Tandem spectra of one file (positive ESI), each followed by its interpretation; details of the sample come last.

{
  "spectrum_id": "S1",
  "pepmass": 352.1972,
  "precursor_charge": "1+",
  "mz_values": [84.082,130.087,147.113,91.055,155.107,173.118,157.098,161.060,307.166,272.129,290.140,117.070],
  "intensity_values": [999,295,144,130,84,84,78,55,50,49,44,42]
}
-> Candidate ion formulas, none certain: C15H30NO8+ (score 0.59, explains 63%). Assuming C15H30NO8+: assigned ions: 173.118 C9H17O3+, 161.060 C10H9O2+, 155.107 C9H15O2+, 117.070 C9H9+, 91.055 C7H7+. RT 383 s.

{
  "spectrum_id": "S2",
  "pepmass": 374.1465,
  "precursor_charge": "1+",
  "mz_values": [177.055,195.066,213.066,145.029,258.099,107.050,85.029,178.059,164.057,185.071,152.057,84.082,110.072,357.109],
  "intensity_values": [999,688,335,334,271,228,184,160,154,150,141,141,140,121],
  "assignment": ["C10H9O3+","C10H11O4+","","C9H5O2+","C11H16NO6+","C7H7O+","C4H5O2+","","C5H10NO5+","","","","",""]
}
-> Ion formula probably C16H24NO9+. Estimated probability 0.78. RT 383 s.

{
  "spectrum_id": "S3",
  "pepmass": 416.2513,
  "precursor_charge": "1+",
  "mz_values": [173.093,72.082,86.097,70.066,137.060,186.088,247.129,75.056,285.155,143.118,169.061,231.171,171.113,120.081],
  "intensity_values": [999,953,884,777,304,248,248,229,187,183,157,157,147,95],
  "assignment": ["C7H13N2O3+","C4H10N+","C5H12N+","C4H8N+","C8H9O2+","C7H12N3O3+","C10H19N2O5+","C2H7N2O+","","C7H15N2O+","C7H9N2O3+","C11H23N2O3+","","C8H10N+"]
}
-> Ion formula probably C18H34N5O6+. The call may need more than this one scan. Estimated probability 0.66. RT 377 s.

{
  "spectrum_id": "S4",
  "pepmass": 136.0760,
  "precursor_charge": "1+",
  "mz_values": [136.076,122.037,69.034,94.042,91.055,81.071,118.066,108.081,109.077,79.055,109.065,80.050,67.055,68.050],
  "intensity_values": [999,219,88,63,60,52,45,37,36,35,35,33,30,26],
  "assignment": ["C8H10NO+ precursor","","C4H5O+ (loss of C4H5N)","C6H6O+•","C7H7+ (loss of CH3NO)","C6H9+ (loss of C2HNO)","C8H8N+ (loss of H2O)","C7H10N+ (loss of CO)","","C6H7+ (loss of C2H3NO)","C7H9O+ (loss of HCN)","C5H6N+ (loss of C3H4O)","C5H7+ (loss of C3H3NO)","C4H6N+ (loss of C4H4O)"]
}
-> The ion is C8H10NO+. Estimated probability 1.00. RT 382 s.

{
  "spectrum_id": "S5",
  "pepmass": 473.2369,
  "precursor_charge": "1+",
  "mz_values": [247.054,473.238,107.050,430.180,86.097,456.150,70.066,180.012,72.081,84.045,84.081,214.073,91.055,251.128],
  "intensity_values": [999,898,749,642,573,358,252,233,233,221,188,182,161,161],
  "assignment": ["","C19H33N6O8+ precursor","C7H7O+","","C5H12N+","","C4H8N+","","C4H10N+","C4H6NO+","C5H10N+","","C7H7+","C14H19O4+"]
}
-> Ion formula probably C19H33N6O8+. The call may need more than this one scan. Estimated probability 0.62. RT 381 s.

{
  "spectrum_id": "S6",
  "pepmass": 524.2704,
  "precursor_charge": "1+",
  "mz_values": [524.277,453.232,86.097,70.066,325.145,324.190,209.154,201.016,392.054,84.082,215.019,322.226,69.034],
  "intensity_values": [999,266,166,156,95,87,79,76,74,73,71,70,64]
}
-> Small ions: 86.097 C5H12N+, 84.082 C5H10N+, 70.066 C4H8N+, 69.034 C4H5O+. Often a marker: 86.097 (leucine or isoleucine immonium), 84.082 (lysine or pipecolate immonium), 70.066 (proline immonium); isomers are possible. RT 381 s.

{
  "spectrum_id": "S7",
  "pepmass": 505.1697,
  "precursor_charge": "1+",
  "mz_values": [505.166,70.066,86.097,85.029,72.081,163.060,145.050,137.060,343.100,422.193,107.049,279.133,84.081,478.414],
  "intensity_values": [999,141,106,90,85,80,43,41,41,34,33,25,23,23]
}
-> Small ions: 107.049 C7H7O+, 86.097 C5H12N+, 85.029 C4H5O2+, 84.081 C5H10N+, 72.081 C4H10N+. Often a marker: 86.097 (leucine or isoleucine immonium), 84.081 (lysine or pipecolate immonium); isomers are possible. RT 373 s.

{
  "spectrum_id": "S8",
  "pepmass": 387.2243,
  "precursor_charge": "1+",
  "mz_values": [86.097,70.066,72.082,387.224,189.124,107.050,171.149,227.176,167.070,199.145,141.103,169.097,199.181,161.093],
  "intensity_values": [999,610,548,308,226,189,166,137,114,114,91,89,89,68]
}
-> Small ions: 161.093 C6H13N2O3+, 141.103 C7H13N2O+, 107.050 C7H7O+, 86.097 C5H12N+, 72.082 C4H10N+, 70.066 C4H8N+. Often a marker: 86.097 (leucine or isoleucine immonium), 70.066 (proline immonium); isomers are possible. Candidate ion formulas, none certain: C17H31N4O6+ (score 0.26, explains 80%). RT 377 s.

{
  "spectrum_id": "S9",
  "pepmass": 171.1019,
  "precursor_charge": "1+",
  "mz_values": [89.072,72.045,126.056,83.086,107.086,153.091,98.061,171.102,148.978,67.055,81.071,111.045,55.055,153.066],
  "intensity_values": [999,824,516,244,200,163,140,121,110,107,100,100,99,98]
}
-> Ion C9H15O3+, likely [M+H]+ of C9H14O3; structure open. Much of the strong signal is not assigned to this ion. RT 381 s.

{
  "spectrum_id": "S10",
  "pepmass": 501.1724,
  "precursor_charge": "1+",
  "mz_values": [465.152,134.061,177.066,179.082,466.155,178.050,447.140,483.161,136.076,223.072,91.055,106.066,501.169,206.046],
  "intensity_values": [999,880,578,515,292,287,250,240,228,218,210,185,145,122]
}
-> Losses from the precursor: 2 H2O to 465.152, C12H20O10 to 177.066. Small ions: 136.076 C8H10NO+, 134.061 C8H8NO+, 106.066 C7H8N+, 91.055 C7H7+. Often a marker: 136.076 (tyrosine immonium), 91.055 (benzyl or tropylium); isomers are possible. RT 382 s.

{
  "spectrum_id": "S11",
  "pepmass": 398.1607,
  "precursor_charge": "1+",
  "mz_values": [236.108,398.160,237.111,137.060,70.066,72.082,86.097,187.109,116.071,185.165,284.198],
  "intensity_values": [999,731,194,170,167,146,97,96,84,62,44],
  "assignment": ["C16H14NO+","C22H24NO6+ precursor","","C8H9O2+","C4H8N+","C4H10N+","C5H12N+","","C5H10NO2+","",""]
}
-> Ion formula probably C22H24NO6+. Estimated probability 0.56. RT 376 s.
Candidates for C22H23NO6 [M+H]+, with the chance of each: OCC1OC(Oc2ccccc2Cc2cnc3ccccc3c2)C(O)C(O)C1O, p=9%; Cc1cc(-c2cccc3cnccc23)ccc1OC1OC(CO)C(O)C(O)C1O, p=5%; something else, p=86%

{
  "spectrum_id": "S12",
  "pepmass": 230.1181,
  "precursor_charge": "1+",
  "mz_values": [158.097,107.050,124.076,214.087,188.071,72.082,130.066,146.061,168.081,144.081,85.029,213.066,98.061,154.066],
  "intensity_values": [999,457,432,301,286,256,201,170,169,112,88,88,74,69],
  "assignment": ["C11H12N+ (loss of C3H4O2)","C7H7O+","C7H10NO+","C13H12NO2+ (loss of CH4)","C11H10NO2+ (loss of C3H6)","C4H10N+","C9H8N+","C9H8NO+ (loss of C5H8O)","C12H10N+ (loss of C2H6O2)","C10H10N+ (loss of C4H6O2)","C4H5O2+","","C5H8NO+","C11H8N+ (loss of C3H8O2)"]
}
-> Ion C14H16NO2+, likely [M+H]+ of C14H15NO2; structure open. Estimated probability 0.84. RT 373 s.

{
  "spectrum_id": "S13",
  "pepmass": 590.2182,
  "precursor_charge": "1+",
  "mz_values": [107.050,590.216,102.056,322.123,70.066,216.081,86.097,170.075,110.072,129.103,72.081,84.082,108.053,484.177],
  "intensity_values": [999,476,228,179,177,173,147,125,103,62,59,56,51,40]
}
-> Small ions: 129.103 C6H13N2O+, 110.072 C5H8N3+, 107.050 C7H7O+, 102.056 C4H8NO2+, 86.097 C5H12N+, 84.082 C5H10N+, 72.081 C4H10N+, 70.066 C4H8N+. Often a marker: 70.066 (proline immonium); isomers are possible. Candidate ion formulas, none certain: C28H36N3O9S+ (score 0.17, explains 81%). RT 374 s.

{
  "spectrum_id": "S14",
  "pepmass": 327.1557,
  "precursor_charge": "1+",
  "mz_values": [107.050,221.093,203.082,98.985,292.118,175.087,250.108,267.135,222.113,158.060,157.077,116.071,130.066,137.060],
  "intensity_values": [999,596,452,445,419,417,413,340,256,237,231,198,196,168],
  "assignment": ["C7H7O+","C11H13N2O3+","","","","C10H11N2O+","C13H16NO4+ (loss of C2H7NO2)","C13H19N2O4+ (loss of C2H4O2)","C12H16NO3+","C10H8NO+","C10H9N2+","C5H10NO2+","C9H8N+","C8H9O2+"]
}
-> Ion formula probably C15H23N2O6+. The call may need more than this one scan. Estimated probability 0.58. RT 375 s.

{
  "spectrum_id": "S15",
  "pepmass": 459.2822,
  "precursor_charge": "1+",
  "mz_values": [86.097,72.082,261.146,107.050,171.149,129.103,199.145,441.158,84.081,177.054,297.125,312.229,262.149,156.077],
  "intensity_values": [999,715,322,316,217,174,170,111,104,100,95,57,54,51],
  "assignment": ["C5H12N+","C4H10N+","C11H21N2O5+","C7H7O+","C9H19N2O+","C6H13N2O+","C10H19N2O2+","","C5H10N+","C8H7N3O2+•","","","","C6H10N3O2+"]
}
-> [M+H]+ of C21H38N4O7; a weak lead is CCC(C)C(NC(=O)C(NC(=O)C(N)C(C)C)C(C)C)C(=O)NC(CCC(=O)O)C(=O)O or something close to it. Estimated probability 0.52. RT 377 s.
Candidates for C21H38N4O7 [M+H]+, with the chance of each: CCC(C)C(NC(=O)C(NC(=O)C(N)C(C)C)C(C)C)C(=O)NC(CCC(=O)O)C(=O)O, p=12%; something else, p=88%

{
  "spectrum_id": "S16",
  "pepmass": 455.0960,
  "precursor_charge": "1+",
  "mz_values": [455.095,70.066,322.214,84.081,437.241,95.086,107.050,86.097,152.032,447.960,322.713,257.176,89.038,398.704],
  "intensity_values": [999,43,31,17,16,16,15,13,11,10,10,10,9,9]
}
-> Small ions: 107.050 C7H7O+, 95.086 C7H11+, 86.097 C5H12N+, 84.081 C5H10N+, 70.066 C4H8N+. Often a marker: 86.097 (leucine or isoleucine immonium), 84.081 (lysine or pipecolate immonium), 70.066 (proline immonium); isomers are possible. RT 375 s.

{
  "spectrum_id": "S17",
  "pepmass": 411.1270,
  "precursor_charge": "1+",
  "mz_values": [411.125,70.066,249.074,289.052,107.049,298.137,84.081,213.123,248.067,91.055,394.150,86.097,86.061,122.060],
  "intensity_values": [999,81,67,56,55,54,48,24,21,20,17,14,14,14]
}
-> Losses from the precursor: C6H10O5 to 249.074. Small ions: 107.049 C7H7O+, 91.055 C7H7+, 86.097 C5H12N+, 86.061 C4H8NO+, 84.081 C5H10N+, 70.066 C4H8N+. Often a marker: 91.055 (benzyl or tropylium), 86.097 (leucine or isoleucine immonium), 84.081 (lysine or pipecolate immonium); isomers are possible. RT 378 s.

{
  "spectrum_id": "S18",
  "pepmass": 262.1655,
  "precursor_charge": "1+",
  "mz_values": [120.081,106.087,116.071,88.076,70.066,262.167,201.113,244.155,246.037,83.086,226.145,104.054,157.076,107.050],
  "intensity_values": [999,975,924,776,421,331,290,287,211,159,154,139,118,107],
  "assignment": ["C8H10N+","C4H12NO2+","C5H10NO2+","C4H10NO+","C4H8N+","C12H24NO5+ precursor","C10H17O4+ (loss of C2H7NO)","C12H22NO4+ (loss of H2O)","","C6H11+","C12H20NO3+ (loss of 2 H2O)","","","C7H7O+"]
}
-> Ion C12H24NO5+, likely [M+H]+ of C12H23NO5; structure open. Estimated probability 0.84. RT 372 s.

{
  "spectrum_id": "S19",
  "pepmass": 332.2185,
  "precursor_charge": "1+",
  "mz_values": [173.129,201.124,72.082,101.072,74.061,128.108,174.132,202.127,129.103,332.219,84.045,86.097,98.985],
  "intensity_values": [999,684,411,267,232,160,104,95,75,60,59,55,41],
  "assignment": ["C8H17N2O2+","C9H17N2O3+","C4H10N+","C4H9N2O+","C3H8NO+","C7H14NO+","","","C6H13N2O+","C15H30N3O5+ precursor","C4H6NO+","C5H12N+",""]
}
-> Ion C15H30N3O5+, likely [M+H]+ of C15H29N3O5; structure open. Estimated probability 0.97. RT 379 s.
Candidates for C15H29N3O5 [M+H]+, with the chance of each: Thr-Val-Leu, CC(C)CC(NC(=O)C(NC(=O)C(N)C(C)O)C(C)C)C(=O)O, p=21%; Thr-Val-Ile, CCC(C)C(NC(=O)C(NC(=O)C(N)C(C)O)C(C)C)C(=O)O, p=9%; something else, p=70%

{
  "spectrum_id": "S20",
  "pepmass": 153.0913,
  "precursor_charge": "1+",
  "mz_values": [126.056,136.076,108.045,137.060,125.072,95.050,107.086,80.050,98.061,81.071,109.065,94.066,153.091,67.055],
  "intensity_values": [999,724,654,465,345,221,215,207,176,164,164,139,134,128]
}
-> Ion C9H13O2+, likely [M+H]+ of C9H12O2; structure open. Much of the strong signal is not assigned to this ion. RT 380 s.

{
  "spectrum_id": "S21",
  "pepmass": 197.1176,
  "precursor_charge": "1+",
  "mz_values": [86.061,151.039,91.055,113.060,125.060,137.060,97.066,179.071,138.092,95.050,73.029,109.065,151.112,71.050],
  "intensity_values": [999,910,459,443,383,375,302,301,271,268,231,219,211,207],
  "assignment": ["","","C7H7+","C6H9O2+ (loss of C5H8O)","C7H9O2+ (loss of C4H8O)","C8H9O2+ (loss of C3H8O)","C6H9O+","","","C6H7O+","C3H5O2+","C7H9O+ (loss of C4H8O2)","C10H15O+ (loss of CH2O2)","C4H7O+"]
}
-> Ion C11H17O3+, likely [M+H]+ of C11H16O3; structure open. Estimated probability 0.84. RT 382 s.

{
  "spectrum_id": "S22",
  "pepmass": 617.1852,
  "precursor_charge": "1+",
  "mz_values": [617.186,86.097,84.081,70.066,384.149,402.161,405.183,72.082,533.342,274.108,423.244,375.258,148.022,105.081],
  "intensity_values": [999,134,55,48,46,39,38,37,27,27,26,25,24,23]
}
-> Small ions: 86.097 C5H12N+, 84.081 C5H10N+, 72.082 C4H10N+, 70.066 C4H8N+. Often a marker: 86.097 (leucine or isoleucine immonium), 84.081 (lysine or pipecolate immonium), 70.066 (proline immonium); isomers are possible. RT 380 s.

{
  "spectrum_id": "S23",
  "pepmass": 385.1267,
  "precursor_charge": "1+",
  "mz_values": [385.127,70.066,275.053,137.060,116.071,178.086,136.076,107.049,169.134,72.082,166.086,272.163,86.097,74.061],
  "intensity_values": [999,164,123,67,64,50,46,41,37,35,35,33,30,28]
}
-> Small ions: 136.076 C8H10NO+, 116.071 C5H10NO2+, 107.049 C7H7O+, 86.097 C5H12N+, 74.061 C3H8NO+, 72.082 C4H10N+, 70.066 C4H8N+. Often a marker: 136.076 (tyrosine immonium), 86.097 (leucine or isoleucine immonium), 70.066 (proline immonium); isomers are possible. RT 381 s.

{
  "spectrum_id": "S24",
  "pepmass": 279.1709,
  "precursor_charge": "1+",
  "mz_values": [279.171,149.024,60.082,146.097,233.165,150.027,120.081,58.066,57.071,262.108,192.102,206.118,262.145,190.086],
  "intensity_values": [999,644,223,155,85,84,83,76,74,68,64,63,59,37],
  "assignment": ["C15H23N2O3+ precursor","C8H5O3+","C3H10N+","C10H12N+","C14H21N2O+ (loss of CH2O2)","","C8H10N+","C3H8N+","C4H9+","","C11H14NO2+ (loss of C4H9NO)","","C15H20NO3+ (loss of NH3)","C11H12NO2+ (loss of C4H11NO)"]
}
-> Ion C15H23N2O3+, likely [M]+ of C15H23N2O3; structure open. Class: Carboxylic acids and derivatives. Estimated probability 0.79. RT 379 s.
Candidates for C15H23N2O3 [M]+, with the chance of each: CC(C(=O)NC(Cc1ccccc1)C(=O)O)[N+](C)(C)C (in silico), p=16%; something else, p=84%

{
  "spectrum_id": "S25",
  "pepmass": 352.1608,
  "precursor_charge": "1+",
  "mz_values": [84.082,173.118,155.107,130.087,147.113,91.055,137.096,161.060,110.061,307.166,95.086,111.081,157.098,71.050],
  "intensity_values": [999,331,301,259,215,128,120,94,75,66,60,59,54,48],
  "assignment": ["C5H10N+","C9H17O3+","C9H15O2+","C6H12NO2+","","C7H7+","C9H13O+","C10H9O2+","C6H8NO+","","C7H11+","C7H11O+","","C4H7O+"]
}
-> Ion formula probably C14H26NO9+. Estimated probability 0.61. RT 381 s.

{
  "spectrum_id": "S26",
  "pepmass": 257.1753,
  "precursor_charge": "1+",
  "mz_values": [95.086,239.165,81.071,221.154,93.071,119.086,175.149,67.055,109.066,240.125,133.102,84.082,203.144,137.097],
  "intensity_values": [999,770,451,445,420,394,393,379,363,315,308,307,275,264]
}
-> Losses from the precursor: H2O to 239.165, 2 H2O to 221.154, 3 H2O to 203.144. Small ions: 137.097 C9H13O+, 109.066 C7H9O+, 95.086 C7H11+, 93.071 C7H9+, 84.082 C5H10N+, 81.071 C6H9+, 67.055 C5H7+. Often a marker: 84.082 (lysine or pipecolate immonium); isomers are possible. RT 372 s.

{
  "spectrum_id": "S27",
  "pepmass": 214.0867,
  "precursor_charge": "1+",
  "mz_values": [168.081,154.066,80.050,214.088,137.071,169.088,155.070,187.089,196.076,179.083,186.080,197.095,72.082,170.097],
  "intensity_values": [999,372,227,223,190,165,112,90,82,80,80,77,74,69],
  "assignment": ["C12H10N+ (loss of CH2O2)","C11H8N+ (loss of C2H4O2)","C5H6N+","C13H12NO2+ precursor","","","","","C13H10NO+ (loss of H2O)","","","","","C12H12N+ (loss of CO2)"]
}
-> Ion C13H12NO2+, likely [M+H]+ of C13H11NO2; structure open. Estimated probability 0.77. RT 379 s.

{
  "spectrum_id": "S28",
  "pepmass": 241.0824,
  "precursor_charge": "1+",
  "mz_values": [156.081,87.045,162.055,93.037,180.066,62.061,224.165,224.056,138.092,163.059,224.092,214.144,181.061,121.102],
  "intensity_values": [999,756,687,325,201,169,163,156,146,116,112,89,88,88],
  "assignment": ["","C4H7O2+","C9H8NO2+ (loss of CH5NO3)","","C9H10NO3+ (loss of CH3NO2)","C2H8NO+","","C10H10NO5+ (loss of NH3)","C8H12NO+","","","","","C9H13+"]
}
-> Ion formula probably C10H13N2O5+. The call may need more than this one scan. Estimated probability 0.57. RT 376 s.
Candidates for C10H14N2O6 [M+H-H2O]+, with the chance of each: PyroGlu-Glu, O=C(O)CCC(NC(=O)C1CCC(=O)N1)C(=O)O, p=11%; something else, p=89%

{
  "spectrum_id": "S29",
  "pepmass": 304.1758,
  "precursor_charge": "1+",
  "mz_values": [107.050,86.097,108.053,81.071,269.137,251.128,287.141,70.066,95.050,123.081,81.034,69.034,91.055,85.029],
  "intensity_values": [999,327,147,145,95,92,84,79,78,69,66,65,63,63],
  "assignment": ["C7H7O+","C5H12N+","","C6H9+","","","","C4H8N+","C6H7O+","C8H11O+","C5H5O+","C4H5O+","C7H7+","C4H5O2+"]
}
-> Ion formula probably C14H26NO6+. Estimated probability 0.82. RT 373 s.

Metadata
Source: Cyrtopodium glutiniferum
Instrument: Q Exactive Plus
Preparation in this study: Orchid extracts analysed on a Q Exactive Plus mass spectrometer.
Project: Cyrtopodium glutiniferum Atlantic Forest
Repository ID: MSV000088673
